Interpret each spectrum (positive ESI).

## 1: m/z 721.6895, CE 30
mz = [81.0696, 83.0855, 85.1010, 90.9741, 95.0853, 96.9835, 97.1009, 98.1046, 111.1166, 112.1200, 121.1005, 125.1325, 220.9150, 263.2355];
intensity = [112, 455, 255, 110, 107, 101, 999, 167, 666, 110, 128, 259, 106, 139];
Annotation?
Ion formula C46H90NO4+; adduct and structure open. The selected precursor is its M+1 isotope peak. RT = 1225 s

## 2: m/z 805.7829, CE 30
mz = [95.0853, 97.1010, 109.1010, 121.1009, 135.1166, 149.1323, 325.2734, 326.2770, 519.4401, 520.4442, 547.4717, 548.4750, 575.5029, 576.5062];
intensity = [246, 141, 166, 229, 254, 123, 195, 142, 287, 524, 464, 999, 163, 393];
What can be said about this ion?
By mass alone: 149.1323 C11H17+, 135.1166 C10H15+, 121.1009 C9H13+, 109.1010 C8H13+, 97.1010 C7H13+, 95.0853 C7H11+. The spectrum may be mixed. RT = 1228 s

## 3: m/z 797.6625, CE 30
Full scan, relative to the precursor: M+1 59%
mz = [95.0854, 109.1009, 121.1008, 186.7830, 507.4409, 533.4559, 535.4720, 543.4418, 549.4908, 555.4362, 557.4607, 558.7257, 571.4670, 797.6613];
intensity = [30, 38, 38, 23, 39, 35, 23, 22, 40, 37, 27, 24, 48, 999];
ion = ["C7H11+", "C8H13+", "C9H13+", "", "C32H59O4+", "C34H61O4+", "C34H63O4+", "", "", "C34H60NaO4+", "", "", "C35H64NaO4+", "C49H90NaO6+ (precursor)"]
What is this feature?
Tentative composition C49H90NaO6+. RT = 1225 s

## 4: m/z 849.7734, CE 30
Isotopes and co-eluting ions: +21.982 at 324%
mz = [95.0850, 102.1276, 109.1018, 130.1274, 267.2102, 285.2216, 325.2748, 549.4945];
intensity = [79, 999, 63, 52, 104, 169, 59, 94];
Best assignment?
Tentative composition C53H102NO6+. Class: Glycerolipids. The selected precursor is its M+1 isotope peak. RT = 1225 s

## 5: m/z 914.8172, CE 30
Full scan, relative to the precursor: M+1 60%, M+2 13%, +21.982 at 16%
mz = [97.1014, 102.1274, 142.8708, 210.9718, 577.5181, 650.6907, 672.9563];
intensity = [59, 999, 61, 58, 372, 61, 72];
ion = ["C7H13+", "", "", "", "C37H69O4+", "", ""]
What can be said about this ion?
Tentative composition C58H108NO6+. Class: Glycerolipids. RT = 1228 s

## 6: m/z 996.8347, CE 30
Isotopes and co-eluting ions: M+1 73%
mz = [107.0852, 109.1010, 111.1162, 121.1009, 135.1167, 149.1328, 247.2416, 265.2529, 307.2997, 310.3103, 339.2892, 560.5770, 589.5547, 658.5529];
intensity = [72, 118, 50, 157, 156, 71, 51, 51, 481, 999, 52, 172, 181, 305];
ion = ["C8H11+", "C8H13+", "C8H15+", "C9H13+", "C10H15+", "C11H17+", "C18H31+", "C18H33O+", "C21H39O+", "C20H40NO+", "C21H39O3+", "C38H74NO+", "C39H73O3+", "C38H77NO5P+"]
Best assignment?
[M+H]+ of C59H114NO8P; a weak lead is CCCCCCC=CCCCCCCCC(=O)OC(COCCCCCCCCCCC=CCCCCCCCC)COP(=O)(O)OCCNC(=O)CCCCCCCCCCCCCCCCC or something close to it. Class: Glycerophospholipids. RT = 1226 s

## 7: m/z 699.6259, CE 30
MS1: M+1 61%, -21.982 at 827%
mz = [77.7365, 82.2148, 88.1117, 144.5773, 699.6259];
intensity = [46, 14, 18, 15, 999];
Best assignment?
Ion formula C44H84NaO4+; adduct and structure open. Another ion of the same compound would help confirm this. RT = 1225 s

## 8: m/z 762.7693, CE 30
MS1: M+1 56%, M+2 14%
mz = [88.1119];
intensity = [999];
ion = ["C5H14N+"]
What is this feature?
Tentative composition C50H100NO3+. RT = 1226 s

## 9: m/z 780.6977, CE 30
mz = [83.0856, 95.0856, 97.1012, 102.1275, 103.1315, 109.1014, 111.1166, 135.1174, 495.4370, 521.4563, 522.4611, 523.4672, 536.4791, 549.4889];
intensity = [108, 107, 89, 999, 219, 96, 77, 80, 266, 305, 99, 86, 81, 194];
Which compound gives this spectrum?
Tentative composition C48H92NO6+. The selected precursor is its M+2 isotope peak. The spectrum may be mixed. RT = 1225 s

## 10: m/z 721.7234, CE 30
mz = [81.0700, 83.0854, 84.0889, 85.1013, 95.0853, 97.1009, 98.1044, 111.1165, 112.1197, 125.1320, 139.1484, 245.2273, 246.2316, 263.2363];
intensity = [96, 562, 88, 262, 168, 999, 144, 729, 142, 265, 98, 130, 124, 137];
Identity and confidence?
A weak lead: Cer 47:0;O3, C47H95NO4, [M+H-H2O]+. The selected precursor is its M+1 isotope peak. The spectrum may be mixed. RT = 1227 s

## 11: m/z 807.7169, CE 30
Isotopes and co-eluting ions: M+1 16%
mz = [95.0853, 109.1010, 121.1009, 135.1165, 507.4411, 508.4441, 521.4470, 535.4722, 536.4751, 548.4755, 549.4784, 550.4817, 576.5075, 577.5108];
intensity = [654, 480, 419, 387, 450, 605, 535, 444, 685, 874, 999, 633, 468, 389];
ion = ["C7H11+", "C8H13+", "C9H13+", "C10H15+", "C32H59O4+", "", "", "C34H63O4+", "", "", "", "C34H64NO4+", "", ""]
Which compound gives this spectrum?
Tentative composition C49H95N2O6+. Another ion of the same compound would help confirm this. RT = 1228 s

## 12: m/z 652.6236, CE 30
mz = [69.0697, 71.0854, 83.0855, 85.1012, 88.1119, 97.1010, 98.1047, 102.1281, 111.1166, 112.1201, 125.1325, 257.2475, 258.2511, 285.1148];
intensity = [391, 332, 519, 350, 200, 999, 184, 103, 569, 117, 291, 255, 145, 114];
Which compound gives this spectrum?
By mass alone: 125.1325 C9H17+, 111.1166 C8H15+, 97.1010 C7H13+, 88.1119 C5H14N+, 85.1012 C6H13+, 83.0855 C6H11+, 71.0854 C5H11+, 69.0697 C5H9+. The spectrum may be mixed. RT = 1225 s

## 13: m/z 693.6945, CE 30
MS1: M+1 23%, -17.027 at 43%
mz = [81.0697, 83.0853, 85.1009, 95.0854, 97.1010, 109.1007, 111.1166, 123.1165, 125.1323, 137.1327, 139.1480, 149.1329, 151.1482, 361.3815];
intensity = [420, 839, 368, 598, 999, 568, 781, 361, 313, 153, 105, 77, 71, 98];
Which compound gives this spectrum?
Tentative composition C45H90NO3+. The selected precursor is its M+1 isotope peak. RT = 1226 s

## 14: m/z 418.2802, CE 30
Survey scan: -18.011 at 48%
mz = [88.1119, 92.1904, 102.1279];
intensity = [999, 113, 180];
ion = ["C5H14N+", "", "C6H16N+"]
Annotation?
Tentative composition C21H40NO7+. This scan alone may not settle the call. RT = 1225 s

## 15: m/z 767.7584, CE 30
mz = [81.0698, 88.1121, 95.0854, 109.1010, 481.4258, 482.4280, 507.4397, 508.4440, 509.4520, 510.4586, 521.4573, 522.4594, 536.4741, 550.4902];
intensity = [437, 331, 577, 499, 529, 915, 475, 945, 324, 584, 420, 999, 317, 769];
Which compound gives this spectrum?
Tentative composition C48H99N2O4+. Another ion of the same compound would help confirm this. Some main peaks are unassigned, so the spectrum may be mixed. The spectrum may be mixed. RT = 1225 s

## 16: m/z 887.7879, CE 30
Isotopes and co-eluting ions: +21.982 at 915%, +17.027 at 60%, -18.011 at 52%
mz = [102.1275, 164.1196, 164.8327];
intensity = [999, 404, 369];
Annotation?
Ion formula C56H104NO6+; adduct and structure open. Class: Glycerolipids. The selected precursor is its M+1 isotope peak. RT = 1224 s

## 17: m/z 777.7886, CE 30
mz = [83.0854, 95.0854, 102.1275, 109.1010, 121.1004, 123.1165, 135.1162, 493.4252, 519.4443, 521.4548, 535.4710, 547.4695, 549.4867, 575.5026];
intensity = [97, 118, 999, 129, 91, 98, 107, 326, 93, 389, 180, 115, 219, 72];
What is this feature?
By mass alone: 135.1162 C10H15+, 123.1165 C9H15+, 109.1010 C8H13+, 102.1275 C6H16N+, 95.0854 C7H11+, 83.0854 C6H11+. RT = 1224 s

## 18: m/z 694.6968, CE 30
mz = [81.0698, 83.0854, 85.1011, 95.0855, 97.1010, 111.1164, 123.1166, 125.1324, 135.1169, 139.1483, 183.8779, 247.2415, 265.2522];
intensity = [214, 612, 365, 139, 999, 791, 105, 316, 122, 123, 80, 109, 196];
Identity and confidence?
Formula candidates: C47H88N3+ 0.39. By mass alone: 139.1483 C10H19+, 135.1169 C10H15+, 125.1324 C9H17+, 123.1166 C9H15+, 111.1164 C8H15+, 97.1010 C7H13+, 95.0855 C7H11+, 85.1011 C6H13+, 83.0854 C6H11+, 81.0698 C6H9+. The spectrum may be mixed. RT = 1228 s

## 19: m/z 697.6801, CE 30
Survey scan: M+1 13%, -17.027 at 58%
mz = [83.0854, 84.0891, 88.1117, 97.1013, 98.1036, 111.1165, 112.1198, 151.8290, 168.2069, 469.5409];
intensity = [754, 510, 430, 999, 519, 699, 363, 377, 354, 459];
ion = ["C6H11+", "", "C5H14N+", "C7H13+", "", "C8H15+", "", "", "", ""]
Identity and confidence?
Tentative composition C43H89N2O4+. Another ion of the same compound would help confirm this. RT = 1225 s

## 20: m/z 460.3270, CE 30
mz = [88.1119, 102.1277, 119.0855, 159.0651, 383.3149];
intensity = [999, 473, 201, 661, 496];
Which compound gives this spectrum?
By mass alone: 159.0651 C7H11O4+, 119.0855 C9H11+, 102.1277 C6H16N+, 88.1119 C5H14N+. The spectrum may be mixed. RT = 1224 s

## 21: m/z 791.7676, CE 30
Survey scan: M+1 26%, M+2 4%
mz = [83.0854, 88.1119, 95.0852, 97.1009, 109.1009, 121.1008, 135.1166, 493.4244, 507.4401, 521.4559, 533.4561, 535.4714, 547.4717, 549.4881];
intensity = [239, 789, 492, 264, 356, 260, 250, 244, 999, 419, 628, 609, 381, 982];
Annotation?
By mass alone: 135.1166 C10H15+, 121.1008 C9H13+, 109.1009 C8H13+, 97.1009 C7H13+, 95.0852 C7H11+, 88.1119 C5H14N+, 83.0854 C6H11+. RT = 1227 s

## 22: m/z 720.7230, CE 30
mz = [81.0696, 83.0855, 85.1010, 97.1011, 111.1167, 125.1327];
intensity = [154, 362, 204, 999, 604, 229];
ion = ["C6H9+", "C6H11+", "C6H13+", "C7H13+", "C8H15+", "C9H17+"]
What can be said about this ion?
Probably Cer 47:0;O3, C47H95NO4, as [M+H-H2O]+. The spectrum may be mixed. RT = 1224 s

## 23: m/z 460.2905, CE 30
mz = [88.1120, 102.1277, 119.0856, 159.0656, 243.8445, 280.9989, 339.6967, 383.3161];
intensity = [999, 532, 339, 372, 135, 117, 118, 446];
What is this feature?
By mass alone: 119.0856 C9H11+, 102.1277 C6H16N+, 88.1120 C5H14N+. The spectrum may be mixed. RT = 1225 s

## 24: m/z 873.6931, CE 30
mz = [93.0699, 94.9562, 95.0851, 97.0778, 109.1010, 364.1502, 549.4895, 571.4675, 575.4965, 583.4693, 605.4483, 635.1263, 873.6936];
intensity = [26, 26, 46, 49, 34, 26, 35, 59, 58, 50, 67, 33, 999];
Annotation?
Tentative composition C55H94NaO6+. Another ion of the same compound would help confirm this. The spectrum may be mixed. RT = 1227 s

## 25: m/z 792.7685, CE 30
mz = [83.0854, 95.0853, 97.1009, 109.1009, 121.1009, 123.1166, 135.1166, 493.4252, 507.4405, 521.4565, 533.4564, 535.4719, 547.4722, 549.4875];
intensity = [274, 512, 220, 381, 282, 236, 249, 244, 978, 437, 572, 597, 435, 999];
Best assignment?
By mass alone: 135.1166 C10H15+, 123.1166 C9H15+, 121.1009 C9H13+, 109.1009 C8H13+, 97.1009 C7H13+, 95.0853 C7H11+, 83.0854 C6H11+. The spectrum may be mixed. RT = 1228 s

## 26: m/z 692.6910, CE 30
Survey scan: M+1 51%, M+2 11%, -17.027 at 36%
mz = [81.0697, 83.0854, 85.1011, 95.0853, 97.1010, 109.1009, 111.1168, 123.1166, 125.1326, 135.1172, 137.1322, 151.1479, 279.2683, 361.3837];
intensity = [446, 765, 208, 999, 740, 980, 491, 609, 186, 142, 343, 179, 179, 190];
ion = ["C6H9+", "C6H11+", "C6H13+", "C7H11+", "C7H13+", "C8H13+", "C8H15+", "C9H15+", "C9H17+", "C10H15+", "C10H17+", "C11H19+", "C19H35O+", ""]
Identity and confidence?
Tentative composition C45H90NO3+. RT = 1226 s

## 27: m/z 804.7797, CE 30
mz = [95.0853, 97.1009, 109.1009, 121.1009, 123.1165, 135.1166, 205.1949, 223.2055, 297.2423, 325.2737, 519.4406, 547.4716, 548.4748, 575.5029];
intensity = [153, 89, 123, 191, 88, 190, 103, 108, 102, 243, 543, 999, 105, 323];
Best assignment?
By mass alone: 135.1166 C10H15+, 123.1165 C9H15+, 121.1009 C9H13+, 109.1009 C8H13+, 97.1009 C7H13+, 95.0853 C7H11+. The spectrum may be mixed. RT = 1227 s

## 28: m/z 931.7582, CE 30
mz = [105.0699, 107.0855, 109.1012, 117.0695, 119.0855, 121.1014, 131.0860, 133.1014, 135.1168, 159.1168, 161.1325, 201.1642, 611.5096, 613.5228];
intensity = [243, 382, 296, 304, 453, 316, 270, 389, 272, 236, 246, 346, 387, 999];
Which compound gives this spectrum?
Tentative composition C60H100NO6+. Class: Glycerolipids. The selected precursor is its M+1 isotope peak. RT = 1224 s

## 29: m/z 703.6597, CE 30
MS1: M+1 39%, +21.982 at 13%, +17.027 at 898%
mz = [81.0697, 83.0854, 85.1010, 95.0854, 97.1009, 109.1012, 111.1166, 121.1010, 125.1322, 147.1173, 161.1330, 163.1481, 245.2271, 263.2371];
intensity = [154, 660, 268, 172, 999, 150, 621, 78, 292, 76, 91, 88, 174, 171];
ion = ["C6H9+", "C6H11+", "C6H13+", "C7H11+", "C7H13+", "C8H13+", "C8H15+", "C9H13+", "C9H17+", "C11H15+", "C12H17+", "C12H19+", "", "C18H31O+"]
Annotation?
Tentative composition C46H87O4+. RT = 1228 s

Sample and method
Organism or sample type: Caenorhabditis elegans
Acquired on: Thermo Orbitrap ID-X Tribrid
Genotype: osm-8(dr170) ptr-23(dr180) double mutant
Time: day 1 adult
Method: positive mode lipidomics, C18
Material: whole worms (day 1 adults)
Medium: NGM plates with OP50, 51 mM NaCl
Sample: sample source: C.Elegans tissue
Study: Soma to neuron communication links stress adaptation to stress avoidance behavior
